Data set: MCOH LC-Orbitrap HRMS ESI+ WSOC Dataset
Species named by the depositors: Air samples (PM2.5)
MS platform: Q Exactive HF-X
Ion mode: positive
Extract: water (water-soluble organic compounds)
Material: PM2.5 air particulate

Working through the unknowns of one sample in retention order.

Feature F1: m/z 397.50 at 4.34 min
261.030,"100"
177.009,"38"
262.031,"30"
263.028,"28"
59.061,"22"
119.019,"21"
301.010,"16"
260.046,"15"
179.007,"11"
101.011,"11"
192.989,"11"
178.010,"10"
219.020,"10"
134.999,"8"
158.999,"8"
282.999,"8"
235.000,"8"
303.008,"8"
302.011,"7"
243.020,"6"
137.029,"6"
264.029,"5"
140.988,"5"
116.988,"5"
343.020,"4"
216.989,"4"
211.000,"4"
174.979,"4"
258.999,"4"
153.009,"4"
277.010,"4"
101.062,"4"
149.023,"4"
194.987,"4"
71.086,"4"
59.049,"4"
Likely inorganic or metal-containing ion. This scan alone may not settle the call.

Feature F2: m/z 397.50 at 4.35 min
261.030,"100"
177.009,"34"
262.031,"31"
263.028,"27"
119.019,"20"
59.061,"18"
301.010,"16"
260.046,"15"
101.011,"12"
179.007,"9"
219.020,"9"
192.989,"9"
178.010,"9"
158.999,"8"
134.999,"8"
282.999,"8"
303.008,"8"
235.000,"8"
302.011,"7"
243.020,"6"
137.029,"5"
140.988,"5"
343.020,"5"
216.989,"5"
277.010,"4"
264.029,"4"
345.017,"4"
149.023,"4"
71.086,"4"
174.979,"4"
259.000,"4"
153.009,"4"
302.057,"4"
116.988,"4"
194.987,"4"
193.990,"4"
Likely inorganic or metal-containing ion. This scan alone may not settle the call.

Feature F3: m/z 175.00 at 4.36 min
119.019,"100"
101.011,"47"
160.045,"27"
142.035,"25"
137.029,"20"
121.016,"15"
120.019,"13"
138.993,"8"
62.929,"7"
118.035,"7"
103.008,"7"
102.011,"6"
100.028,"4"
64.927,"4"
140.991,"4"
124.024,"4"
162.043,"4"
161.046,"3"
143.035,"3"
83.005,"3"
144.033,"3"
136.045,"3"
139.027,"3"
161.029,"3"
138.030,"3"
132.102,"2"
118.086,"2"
Likely inorganic or metal-containing ion. This scan alone may not settle the call.

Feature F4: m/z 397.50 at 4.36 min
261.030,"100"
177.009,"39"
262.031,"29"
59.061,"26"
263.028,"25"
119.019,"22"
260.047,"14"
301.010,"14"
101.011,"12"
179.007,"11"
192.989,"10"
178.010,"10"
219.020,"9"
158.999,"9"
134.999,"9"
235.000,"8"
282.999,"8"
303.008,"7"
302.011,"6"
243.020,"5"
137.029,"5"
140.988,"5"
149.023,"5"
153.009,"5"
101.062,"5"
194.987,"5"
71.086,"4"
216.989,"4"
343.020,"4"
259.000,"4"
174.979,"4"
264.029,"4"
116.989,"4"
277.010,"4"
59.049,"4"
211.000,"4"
Likely inorganic or metal-containing ion. This scan alone may not settle the call.

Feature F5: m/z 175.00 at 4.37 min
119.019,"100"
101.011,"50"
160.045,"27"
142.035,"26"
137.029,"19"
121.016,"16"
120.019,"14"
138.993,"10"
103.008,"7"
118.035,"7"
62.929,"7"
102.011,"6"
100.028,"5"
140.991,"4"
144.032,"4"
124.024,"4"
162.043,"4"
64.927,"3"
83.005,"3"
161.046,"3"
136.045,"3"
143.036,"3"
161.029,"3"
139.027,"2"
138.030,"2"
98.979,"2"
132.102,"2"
Likely inorganic or metal-containing ion. This scan alone may not settle the call.

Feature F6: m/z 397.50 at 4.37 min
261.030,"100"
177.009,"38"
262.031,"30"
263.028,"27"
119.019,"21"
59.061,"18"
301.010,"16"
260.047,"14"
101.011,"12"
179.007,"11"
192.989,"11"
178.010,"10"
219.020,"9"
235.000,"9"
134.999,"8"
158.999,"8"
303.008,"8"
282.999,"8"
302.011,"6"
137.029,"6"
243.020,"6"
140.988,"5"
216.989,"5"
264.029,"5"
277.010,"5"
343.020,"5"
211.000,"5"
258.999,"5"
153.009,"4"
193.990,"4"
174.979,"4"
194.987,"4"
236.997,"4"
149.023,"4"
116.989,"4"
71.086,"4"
Likely inorganic or metal-containing ion. This scan alone may not settle the call.

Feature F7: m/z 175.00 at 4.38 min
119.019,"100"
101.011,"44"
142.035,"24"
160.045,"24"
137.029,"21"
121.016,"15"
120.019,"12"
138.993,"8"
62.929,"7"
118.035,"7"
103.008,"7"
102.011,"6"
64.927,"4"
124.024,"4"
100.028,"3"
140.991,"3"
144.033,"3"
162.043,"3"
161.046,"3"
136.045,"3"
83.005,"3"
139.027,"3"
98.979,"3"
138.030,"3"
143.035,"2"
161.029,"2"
Likely inorganic or metal-containing ion. This scan alone may not settle the call.

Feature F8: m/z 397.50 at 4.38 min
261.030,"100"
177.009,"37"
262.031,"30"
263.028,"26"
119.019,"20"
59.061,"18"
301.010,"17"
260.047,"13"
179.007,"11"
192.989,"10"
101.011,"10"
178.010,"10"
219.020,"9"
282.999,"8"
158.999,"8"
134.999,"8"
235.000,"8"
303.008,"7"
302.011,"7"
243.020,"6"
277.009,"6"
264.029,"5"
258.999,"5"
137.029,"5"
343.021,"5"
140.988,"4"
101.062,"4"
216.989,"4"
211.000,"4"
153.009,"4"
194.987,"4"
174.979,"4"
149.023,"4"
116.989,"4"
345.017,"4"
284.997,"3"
Likely inorganic or metal-containing ion. This scan alone may not settle the call.

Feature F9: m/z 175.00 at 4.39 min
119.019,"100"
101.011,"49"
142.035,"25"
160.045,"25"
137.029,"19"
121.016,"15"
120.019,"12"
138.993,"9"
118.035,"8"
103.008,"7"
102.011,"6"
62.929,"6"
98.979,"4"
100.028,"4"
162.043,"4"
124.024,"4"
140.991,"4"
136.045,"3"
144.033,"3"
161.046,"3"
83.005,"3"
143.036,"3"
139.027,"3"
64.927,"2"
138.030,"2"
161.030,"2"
Likely inorganic or metal-containing ion. This scan alone may not settle the call.

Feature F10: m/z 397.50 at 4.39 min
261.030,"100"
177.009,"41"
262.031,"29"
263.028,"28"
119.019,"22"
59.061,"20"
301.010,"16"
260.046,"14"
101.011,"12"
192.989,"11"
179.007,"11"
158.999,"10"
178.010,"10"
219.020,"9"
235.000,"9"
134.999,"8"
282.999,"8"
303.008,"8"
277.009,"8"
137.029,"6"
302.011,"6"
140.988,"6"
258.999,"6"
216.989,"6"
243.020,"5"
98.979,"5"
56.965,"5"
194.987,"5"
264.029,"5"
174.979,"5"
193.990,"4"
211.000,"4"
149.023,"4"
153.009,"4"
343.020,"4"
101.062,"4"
Likely inorganic or metal-containing ion. This scan alone may not settle the call.

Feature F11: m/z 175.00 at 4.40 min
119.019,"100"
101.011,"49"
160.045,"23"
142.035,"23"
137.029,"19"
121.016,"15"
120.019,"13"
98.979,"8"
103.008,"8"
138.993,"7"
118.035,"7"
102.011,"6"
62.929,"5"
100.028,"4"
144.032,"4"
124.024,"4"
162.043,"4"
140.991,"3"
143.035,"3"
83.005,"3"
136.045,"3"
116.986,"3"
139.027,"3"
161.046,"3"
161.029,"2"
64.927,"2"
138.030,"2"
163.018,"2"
Likely inorganic or metal-containing ion. This scan alone may not settle the call.

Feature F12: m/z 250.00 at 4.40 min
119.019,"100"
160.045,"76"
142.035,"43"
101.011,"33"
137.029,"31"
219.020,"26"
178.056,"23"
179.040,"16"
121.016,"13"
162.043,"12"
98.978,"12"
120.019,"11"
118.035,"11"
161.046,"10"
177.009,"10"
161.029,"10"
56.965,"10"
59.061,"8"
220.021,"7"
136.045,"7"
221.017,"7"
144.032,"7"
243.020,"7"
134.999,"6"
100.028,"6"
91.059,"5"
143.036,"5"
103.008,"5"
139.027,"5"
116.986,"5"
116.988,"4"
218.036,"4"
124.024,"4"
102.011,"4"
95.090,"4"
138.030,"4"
Likely inorganic or metal-containing ion. This scan alone may not settle the call.

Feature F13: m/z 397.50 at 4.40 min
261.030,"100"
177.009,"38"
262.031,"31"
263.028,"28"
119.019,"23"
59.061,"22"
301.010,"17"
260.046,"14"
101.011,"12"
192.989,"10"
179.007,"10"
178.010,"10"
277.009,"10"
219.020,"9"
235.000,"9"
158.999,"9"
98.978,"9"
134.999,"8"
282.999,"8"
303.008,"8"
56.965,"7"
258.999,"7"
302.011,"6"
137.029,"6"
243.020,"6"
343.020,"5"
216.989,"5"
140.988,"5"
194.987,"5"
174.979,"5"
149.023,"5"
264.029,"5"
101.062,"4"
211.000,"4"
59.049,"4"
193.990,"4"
Likely inorganic or metal-containing ion. This scan alone may not settle the call.

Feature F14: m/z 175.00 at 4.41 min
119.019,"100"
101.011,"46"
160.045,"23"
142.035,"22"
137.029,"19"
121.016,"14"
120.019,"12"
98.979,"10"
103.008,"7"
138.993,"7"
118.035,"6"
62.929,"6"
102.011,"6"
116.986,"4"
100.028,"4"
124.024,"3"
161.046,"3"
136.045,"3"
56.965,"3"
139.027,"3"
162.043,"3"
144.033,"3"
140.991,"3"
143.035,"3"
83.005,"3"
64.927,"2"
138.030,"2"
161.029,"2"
Likely inorganic or metal-containing ion. This scan alone may not settle the call.

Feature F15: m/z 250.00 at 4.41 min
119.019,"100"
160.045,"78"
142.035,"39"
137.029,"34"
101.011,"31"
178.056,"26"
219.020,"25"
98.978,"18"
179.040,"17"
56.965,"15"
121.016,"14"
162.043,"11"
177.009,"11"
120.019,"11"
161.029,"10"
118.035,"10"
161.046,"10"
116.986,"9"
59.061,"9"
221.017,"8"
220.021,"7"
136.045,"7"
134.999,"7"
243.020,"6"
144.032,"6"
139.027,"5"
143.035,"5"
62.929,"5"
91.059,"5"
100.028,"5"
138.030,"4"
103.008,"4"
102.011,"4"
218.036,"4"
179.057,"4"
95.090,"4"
Likely inorganic or metal-containing ion. This scan alone may not settle the call.

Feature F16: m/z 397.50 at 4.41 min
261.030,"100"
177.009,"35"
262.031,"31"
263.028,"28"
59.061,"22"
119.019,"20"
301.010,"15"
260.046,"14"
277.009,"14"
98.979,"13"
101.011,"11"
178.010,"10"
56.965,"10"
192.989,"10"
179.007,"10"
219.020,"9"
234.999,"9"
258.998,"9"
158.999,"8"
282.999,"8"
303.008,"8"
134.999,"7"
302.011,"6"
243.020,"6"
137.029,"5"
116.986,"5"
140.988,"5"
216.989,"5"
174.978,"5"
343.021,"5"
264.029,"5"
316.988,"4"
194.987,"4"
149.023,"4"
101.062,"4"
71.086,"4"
Likely inorganic or metal-containing ion. This scan alone may not settle the call.
